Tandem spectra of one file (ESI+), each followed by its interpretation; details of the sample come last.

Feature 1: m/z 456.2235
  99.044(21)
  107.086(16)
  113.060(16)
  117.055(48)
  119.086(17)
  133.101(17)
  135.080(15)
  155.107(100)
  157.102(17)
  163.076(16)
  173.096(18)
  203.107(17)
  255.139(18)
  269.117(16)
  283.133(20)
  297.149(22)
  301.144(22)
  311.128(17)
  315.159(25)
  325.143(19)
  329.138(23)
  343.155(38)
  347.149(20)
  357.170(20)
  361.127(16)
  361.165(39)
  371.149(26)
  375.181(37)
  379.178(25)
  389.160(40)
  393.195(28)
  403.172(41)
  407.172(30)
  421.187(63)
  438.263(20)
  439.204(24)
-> Ion C22H34NO9+, likely [M+NH4]+ of C22H30O9; structure open. RT 6.7 min.
Fragment ions: 99.044 C5H7O2+; 107.086 C8H11+; 113.060 C6H9O2+; 117.055 C5H9O3+; 119.086 C9H11+; 133.101 C10H13+; 135.080 C9H11O+; 155.107 C9H15O2+; 157.102 C12H13+; 163.076 C10H11O2+; 173.096 C12H13O+; 203.107 C13H15O2+; 297.149 C19H21O3+ (loss of C3H13NO6); 311.128 C19H19O4+ (loss of C3H15NO5); 315.159 C19H23O4+ (loss of C3H11NO5); 325.143 C20H21O4+ (loss of C2H13NO5); 329.138 C19H21O5+ (loss of C3H13NO4); 343.155 C20H23O5+ (loss of C2H11NO4); 347.149 C19H23O6+ (loss of C3H11NO3); 357.170 C21H25O5+ (loss of CH9NO4); 361.165 C20H25O6+ (loss of C2H9NO3); 371.149 C21H23O6+ (loss of CH11NO3); 375.181 C21H27O6+ (loss of CH7NO3); 389.160 C21H25O7+ (loss of CH9NO2); 421.187 C22H29O8+ (loss of H2O + NH3)

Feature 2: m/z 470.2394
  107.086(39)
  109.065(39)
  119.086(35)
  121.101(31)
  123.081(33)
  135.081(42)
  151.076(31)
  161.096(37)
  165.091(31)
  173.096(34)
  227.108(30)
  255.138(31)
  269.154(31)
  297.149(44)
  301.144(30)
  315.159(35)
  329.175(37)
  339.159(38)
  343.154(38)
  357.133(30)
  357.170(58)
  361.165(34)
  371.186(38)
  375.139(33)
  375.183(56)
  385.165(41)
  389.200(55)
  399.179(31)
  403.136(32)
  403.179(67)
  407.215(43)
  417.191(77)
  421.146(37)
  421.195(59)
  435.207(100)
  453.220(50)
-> Composition C23H36NO9+; not identified further. RT 7.0 min.
Fragment ions: 107.086 C8H11+; 109.065 C7H9O+; 119.086 C9H11+; 121.101 C9H13+; 123.081 C8H11O+; 135.081 C9H11O+; 151.076 C9H11O2+; 161.096 C11H13O+; 165.091 C10H13O2+; 173.096 C12H13O+; 227.108 C15H15O2+; 255.138 C17H19O2+; 329.175 C20H25O4+ (loss of C3H11NO5); 339.159 C21H23O4+ (loss of C2H13NO5); 343.154 C20H23O5+ (loss of C3H13NO4); 357.170 C21H25O5+ (loss of C2H11NO4); 361.165 C20H25O6+ (loss of C3H11NO3); 371.186 C22H27O5+ (loss of CH9NO4); 385.165 C22H25O6+ (loss of CH11NO3); 417.191 C23H29O7+ (loss of 2 H2O + NH3)

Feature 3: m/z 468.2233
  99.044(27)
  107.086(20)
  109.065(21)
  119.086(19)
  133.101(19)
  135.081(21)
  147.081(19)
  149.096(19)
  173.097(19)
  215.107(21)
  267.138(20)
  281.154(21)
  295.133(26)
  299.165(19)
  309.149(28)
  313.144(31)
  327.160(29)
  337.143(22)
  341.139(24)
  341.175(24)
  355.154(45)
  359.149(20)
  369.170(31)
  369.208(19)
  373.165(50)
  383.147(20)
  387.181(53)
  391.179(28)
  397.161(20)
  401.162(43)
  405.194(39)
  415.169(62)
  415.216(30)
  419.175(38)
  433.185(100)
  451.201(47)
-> Ion C23H34NO9+, likely [M+NH4]+ of C23H30O9; structure open. RT 6.5 min.
Fragment ions: 99.044 C5H7O2+; 107.086 C8H11+; 109.065 C7H9O+; 119.086 C9H11+; 133.101 C10H13+; 135.081 C9H11O+; 147.081 C10H11O+; 149.096 C10H13O+; 173.097 C12H13O+; 215.107 C14H15O2+; 299.165 C19H23O3+ (loss of C4H11NO6); 309.149 C20H21O3+ (loss of C3H13NO6); 327.160 C20H23O4+ (loss of C3H11NO5); 337.143 C21H21O4+ (loss of C2H13NO5); 341.139 C20H21O5+ (loss of C3H13NO4); 341.175 C21H25O4+ (loss of C2H9NO5); 355.154 C21H23O5+ (loss of C2H11NO4); 359.149 C20H23O6+ (loss of C3H11NO3); 369.170 C22H25O5+ (loss of CH9NO4); 373.165 C21H25O6+ (loss of C2H9NO3); 387.181 C22H27O6+ (loss of CH7NO3)

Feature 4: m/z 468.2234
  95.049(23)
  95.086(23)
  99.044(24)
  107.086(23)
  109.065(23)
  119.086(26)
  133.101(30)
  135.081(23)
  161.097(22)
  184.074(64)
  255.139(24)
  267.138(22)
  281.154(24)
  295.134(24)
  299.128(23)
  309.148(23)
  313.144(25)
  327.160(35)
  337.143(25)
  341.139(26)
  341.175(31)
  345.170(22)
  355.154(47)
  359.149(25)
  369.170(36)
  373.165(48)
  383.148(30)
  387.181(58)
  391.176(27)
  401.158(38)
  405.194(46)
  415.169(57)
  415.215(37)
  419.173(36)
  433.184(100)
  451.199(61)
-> Fragments with one fitting formula: 135.081 C9H11O+, 133.101 C10H13+, 119.086 C9H11+, 109.065 C7H9O+, 107.086 C8H11+, 99.044 C5H7O2+, 95.086 C7H11+, 95.049 C6H7O+. RT 6.7 min.

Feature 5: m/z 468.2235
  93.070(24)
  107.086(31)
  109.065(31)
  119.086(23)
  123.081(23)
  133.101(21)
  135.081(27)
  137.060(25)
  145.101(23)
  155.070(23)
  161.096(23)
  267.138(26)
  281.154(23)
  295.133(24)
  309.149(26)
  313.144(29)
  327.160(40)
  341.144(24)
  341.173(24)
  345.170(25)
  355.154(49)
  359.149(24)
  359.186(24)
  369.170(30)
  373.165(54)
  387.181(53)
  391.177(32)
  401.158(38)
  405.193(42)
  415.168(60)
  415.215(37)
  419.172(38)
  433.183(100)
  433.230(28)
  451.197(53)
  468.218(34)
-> Ion C23H34NO9+, likely [M+NH4]+ of C23H30O9; structure open. RT 6.8 min.
Fragment ions: 93.070 C7H9+; 107.086 C8H11+; 109.065 C7H9O+; 119.086 C9H11+; 123.081 C8H11O+; 133.101 C10H13+; 135.081 C9H11O+; 137.060 C8H9O2+; 145.101 C11H13+; 155.070 C8H11O3+; 161.096 C11H13O+; 309.149 C20H21O3+ (loss of C3H13NO6); 327.160 C20H23O4+ (loss of C3H11NO5); 345.170 C20H25O5+ (loss of C3H9NO4); 355.154 C21H23O5+ (loss of C2H11NO4); 359.149 C20H23O6+ (loss of C3H11NO3); 359.186 C21H27O5+ (loss of C2H7NO4); 369.170 C22H25O5+ (loss of CH9NO4); 373.165 C21H25O6+ (loss of C2H9NO3); 387.181 C22H27O6+ (loss of CH7NO3); 419.172 C22H27O8+ (loss of CH7NO); 451.197 C23H31O9+ (loss of NH3); 468.218 C23H34NO9+ (precursor)

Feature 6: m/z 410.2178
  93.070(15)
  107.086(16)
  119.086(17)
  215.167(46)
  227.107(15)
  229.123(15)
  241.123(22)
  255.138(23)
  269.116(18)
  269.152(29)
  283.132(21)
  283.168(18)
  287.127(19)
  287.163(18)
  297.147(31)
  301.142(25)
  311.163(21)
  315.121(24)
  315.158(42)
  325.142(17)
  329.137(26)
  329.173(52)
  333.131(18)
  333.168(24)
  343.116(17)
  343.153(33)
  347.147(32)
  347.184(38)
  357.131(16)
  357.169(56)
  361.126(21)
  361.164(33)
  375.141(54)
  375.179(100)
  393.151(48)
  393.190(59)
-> Composition C21H32NO7+; not identified further. A better scan would help confirm this. RT 6.9 min.

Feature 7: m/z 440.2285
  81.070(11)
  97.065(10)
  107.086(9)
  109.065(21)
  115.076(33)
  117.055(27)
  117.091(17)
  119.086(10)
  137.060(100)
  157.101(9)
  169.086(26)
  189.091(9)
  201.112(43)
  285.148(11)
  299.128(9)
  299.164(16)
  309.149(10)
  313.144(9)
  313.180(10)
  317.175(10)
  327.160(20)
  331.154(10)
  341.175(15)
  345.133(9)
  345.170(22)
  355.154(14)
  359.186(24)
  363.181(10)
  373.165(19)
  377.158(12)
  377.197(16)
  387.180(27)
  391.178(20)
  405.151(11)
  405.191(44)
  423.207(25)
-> Ion C22H34NO8+, likely [M+NH4]+ of C22H30O8; structure open. RT 7.1 min.
Fragment ions: 81.070 C6H9+; 97.065 C6H9O+; 107.086 C8H11+; 109.065 C7H9O+; 115.076 C6H11O2+; 117.055 C5H9O3+; 117.091 C6H13O2+; 119.086 C9H11+; 137.060 C8H9O2+; 157.101 C12H13+; 169.086 C9H13O3+; 189.091 C12H13O2+; 201.112 C10H17O4+; 299.164 C19H23O3+ (loss of C3H11NO5); 309.149 C20H21O3+ (loss of C2H13NO5); 313.144 C19H21O4+ (loss of C3H13NO4); 313.180 C20H25O3+ (loss of C2H9NO5); 317.175 C19H25O4+ (loss of C3H9NO4); 327.160 C20H23O4+ (loss of C2H11NO4); 331.154 C19H23O5+ (loss of C3H11NO3); 341.175 C21H25O4+ (loss of CH9NO4); 345.133 C19H21O6+ (loss of C3H13NO2); 345.170 C20H25O5+ (loss of C2H9NO3); 355.154 C21H23O5+ (loss of CH11NO3); 359.186 C21H27O5+ (loss of CH7NO3); 363.181 C20H27O6+ (loss of C2H7NO2); 373.165 C21H25O6+ (loss of CH9NO2); 377.197 C21H29O6+ (loss of CH5NO2); 387.180 C22H27O6+ (loss of 2 H2O + NH3); 405.191 C22H29O7+ (loss of H2O + NH3)

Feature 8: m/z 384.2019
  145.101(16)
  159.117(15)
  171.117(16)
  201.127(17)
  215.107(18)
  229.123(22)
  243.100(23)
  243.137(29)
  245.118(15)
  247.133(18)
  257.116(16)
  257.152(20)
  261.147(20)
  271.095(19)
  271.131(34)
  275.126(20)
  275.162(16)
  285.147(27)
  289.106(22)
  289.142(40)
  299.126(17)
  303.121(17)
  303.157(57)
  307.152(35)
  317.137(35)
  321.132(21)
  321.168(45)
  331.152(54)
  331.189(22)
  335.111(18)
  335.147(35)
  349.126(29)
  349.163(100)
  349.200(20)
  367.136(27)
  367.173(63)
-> Composition C19H30NO7+; not identified further. A better scan would help confirm this. RT 6.6 min.

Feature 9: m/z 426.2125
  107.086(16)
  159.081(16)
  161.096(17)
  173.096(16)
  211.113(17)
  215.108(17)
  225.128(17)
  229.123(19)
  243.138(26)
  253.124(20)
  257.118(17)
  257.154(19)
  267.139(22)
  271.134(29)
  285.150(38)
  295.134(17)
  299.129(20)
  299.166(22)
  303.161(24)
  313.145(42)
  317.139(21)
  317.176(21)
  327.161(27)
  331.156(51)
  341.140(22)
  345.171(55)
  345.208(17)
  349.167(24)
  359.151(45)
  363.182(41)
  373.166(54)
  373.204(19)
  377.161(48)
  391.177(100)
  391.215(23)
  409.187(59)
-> Ion C21H32NO8+, likely [M+NH4]+ of C21H28O8; structure open. A better scan would help confirm this. RT 6.9 min.
Fragment ions: 107.086 C8H11+; 159.081 C11H11O+; 161.096 C11H13O+; 173.096 C12H13O+; 211.113 C15H15O+; 215.108 C14H15O2+; 225.128 C16H17O+; 229.123 C15H17O2+ (loss of C6H15NO6); 243.138 C16H19O2+ (loss of C5H13NO6); 257.154 C17H21O2+ (loss of C4H11NO6); 285.150 C18H21O3+ (loss of C3H11NO5); 295.134 C19H19O3+ (loss of C2H13NO5); 299.129 C18H19O4+ (loss of C3H13NO4); 313.145 C19H21O4+ (loss of C2H11NO4); 317.139 C18H21O5+ (loss of C3H11NO3); 373.166 C21H25O6+ (loss of 2 H2O + NH3); 391.177 C21H27O7+ (loss of H2O + NH3); 409.187 C21H29O8+ (loss of NH3)

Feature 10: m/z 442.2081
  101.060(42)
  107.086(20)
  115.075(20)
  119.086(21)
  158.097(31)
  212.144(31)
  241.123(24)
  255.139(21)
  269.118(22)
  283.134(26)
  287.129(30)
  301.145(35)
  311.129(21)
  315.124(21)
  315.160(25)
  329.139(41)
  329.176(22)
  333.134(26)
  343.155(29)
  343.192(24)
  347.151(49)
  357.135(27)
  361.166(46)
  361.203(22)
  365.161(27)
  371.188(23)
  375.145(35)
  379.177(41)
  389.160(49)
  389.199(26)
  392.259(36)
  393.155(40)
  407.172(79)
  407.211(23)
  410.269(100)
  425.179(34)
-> Composition C21H32NO9+; not identified further. RT 6.4 min.
Fragment ions: 101.060 C5H9O2+; 107.086 C8H11+; 115.075 C6H11O2+; 119.086 C9H11+; 158.097 C11H12N+; 212.144 C15H18N+; 241.123 C16H17O2+; 283.134 C18H19O3+ (loss of C3H13NO6); 301.145 C18H21O4+ (loss of C3H11NO5); 311.129 C19H19O4+ (loss of C2H13NO5); 315.124 C18H19O5+ (loss of C3H13NO4); 315.160 C19H23O4+ (loss of C2H9NO5); 329.139 C19H21O5+ (loss of C2H11NO4); 329.176 C20H25O4+ (loss of CH7NO5); 333.134 C18H21O6+ (loss of C3H11NO3); 343.155 C20H23O5+ (loss of CH9NO4); 357.135 C20H21O6+ (loss of CH11NO3); 361.166 C20H25O6+ (loss of CH7NO3); 365.161 C19H25O7+ (loss of C2H7NO2); 375.145 C20H23O7+ (loss of CH9NO2); 379.177 C20H27O7+ (loss of CH5NO2); 389.160 C21H25O7+ (loss of 2 H2O + NH3); 393.155 C20H25O8+ (loss of CH7NO); 407.172 C21H27O8+ (loss of H2O + NH3)

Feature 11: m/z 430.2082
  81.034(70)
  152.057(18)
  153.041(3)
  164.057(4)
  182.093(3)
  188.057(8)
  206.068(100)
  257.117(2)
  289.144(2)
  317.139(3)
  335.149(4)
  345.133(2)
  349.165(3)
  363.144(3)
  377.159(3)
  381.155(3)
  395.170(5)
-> Composition C20H32NO9+; not identified further. A better scan would help confirm this. RT 6.4 min.

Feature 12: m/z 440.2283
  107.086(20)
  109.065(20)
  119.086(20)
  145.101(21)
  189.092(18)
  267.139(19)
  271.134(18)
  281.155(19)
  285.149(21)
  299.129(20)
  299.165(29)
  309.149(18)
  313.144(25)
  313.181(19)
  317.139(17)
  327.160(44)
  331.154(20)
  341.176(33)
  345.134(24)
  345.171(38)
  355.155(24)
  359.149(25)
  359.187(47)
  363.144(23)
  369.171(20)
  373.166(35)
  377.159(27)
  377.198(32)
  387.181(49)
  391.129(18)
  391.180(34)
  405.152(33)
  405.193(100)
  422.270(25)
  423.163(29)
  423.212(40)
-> Ion C22H34NO8+, likely [M+NH4]+ of C22H30O8; structure open. RT 6.8 min.
Fragment ions: 107.086 C8H11+; 109.065 C7H9O+; 119.086 C9H11+; 145.101 C11H13+; 189.092 C12H13O2+; 281.155 C19H21O2+ (loss of C3H13NO6); 299.165 C19H23O3+ (loss of C3H11NO5); 309.149 C20H21O3+ (loss of C2H13NO5); 313.144 C19H21O4+ (loss of C3H13NO4); 313.181 C20H25O3+ (loss of C2H9NO5); 327.160 C20H23O4+ (loss of C2H11NO4); 331.154 C19H23O5+ (loss of C3H11NO3); 341.176 C21H25O4+ (loss of CH9NO4); 345.134 C19H21O6+ (loss of C3H13NO2); 345.171 C20H25O5+ (loss of C2H9NO3); 355.155 C21H23O5+ (loss of CH11NO3); 359.149 C20H23O6+ (loss of C2H11NO2); 359.187 C21H27O5+ (loss of CH7NO3); 363.144 C19H23O7+ (loss of C3H11NO); 369.171 C22H25O5+ (loss of H9NO3); 373.166 C21H25O6+ (loss of CH9NO2); 377.159 C20H25O7+ (loss of C2H9NO); 387.181 C22H27O6+ (loss of 2 H2O + NH3)

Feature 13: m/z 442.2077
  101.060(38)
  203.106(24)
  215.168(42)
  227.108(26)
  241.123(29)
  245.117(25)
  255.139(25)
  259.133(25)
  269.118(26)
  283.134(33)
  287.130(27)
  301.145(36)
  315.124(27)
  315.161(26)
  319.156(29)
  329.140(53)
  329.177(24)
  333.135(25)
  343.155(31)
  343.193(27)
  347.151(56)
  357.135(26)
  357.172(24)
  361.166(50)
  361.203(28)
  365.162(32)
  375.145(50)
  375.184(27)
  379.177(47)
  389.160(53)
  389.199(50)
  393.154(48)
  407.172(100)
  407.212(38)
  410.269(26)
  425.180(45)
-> Composition C21H32NO9+; not identified further. RT 6.6 min.

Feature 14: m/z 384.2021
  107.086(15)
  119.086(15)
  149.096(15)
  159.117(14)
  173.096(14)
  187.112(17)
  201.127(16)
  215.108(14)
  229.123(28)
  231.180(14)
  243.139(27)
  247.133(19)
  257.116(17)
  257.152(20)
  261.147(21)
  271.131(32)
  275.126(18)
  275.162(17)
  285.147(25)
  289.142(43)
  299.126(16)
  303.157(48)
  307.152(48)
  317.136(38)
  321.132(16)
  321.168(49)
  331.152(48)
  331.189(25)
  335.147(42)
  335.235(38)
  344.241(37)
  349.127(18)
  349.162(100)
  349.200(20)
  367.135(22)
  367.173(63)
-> Composition C19H30NO7+; not identified further. A better scan would help confirm this. RT 6.9 min.

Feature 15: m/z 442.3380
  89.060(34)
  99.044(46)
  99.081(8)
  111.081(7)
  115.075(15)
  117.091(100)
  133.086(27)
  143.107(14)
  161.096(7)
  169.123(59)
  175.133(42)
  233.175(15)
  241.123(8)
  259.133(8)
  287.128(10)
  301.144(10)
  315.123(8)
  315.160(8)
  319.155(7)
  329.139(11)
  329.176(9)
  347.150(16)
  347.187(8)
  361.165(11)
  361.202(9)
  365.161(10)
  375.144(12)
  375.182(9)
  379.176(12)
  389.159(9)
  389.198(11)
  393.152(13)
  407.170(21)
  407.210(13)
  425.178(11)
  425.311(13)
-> [M+NH4]+ of C21H44O8; a weak lead is PPG (7), CC(O)COC(C)COC(C)COC(C)COC(C)COC(C)COC(C)CO or something close to it. RT 7.0 min.
Candidates for C21H44O8 [M+NH4]+, with the chance of each: 0.08 PPG (7), CC(O)COC(C)COC(C)COC(C)COC(C)COC(C)COC(C)CO; 0.03 OCCCOCCCOCCCOCCCOCCCOCCCOCCCO; 0.89 other
Fragment ions: 89.060 C4H9O2+; 99.044 C5H7O2+; 99.081 C6H11O+; 111.081 C7H11O+; 115.075 C6H11O2+; 117.091 C6H13O2+; 133.086 C6H13O3+; 143.107 C8H15O2+; 161.096 C11H13O+; 169.123 C10H17O2+; 175.133 C9H19O3+; 233.175 C12H25O4+; 425.311 C21H45O8+ (loss of NH3)

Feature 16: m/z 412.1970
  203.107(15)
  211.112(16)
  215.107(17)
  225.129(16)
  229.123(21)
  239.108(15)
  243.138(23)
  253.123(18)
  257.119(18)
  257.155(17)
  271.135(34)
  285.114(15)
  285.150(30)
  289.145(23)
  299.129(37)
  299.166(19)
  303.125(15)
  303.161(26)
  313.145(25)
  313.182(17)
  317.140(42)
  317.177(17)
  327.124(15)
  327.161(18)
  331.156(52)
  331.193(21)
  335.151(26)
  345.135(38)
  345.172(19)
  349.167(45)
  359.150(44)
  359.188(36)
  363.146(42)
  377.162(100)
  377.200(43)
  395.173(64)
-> Ion C20H30NO8+, likely [M+NH4]+ of C20H26O8; structure open. RT 6.5 min.

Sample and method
Source given for the study: Ocean Environmental Samples
Acquired on: Q Exactive
Study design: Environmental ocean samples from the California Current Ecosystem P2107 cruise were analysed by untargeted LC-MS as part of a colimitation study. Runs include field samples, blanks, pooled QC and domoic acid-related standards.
Method: Q Exactive
Study: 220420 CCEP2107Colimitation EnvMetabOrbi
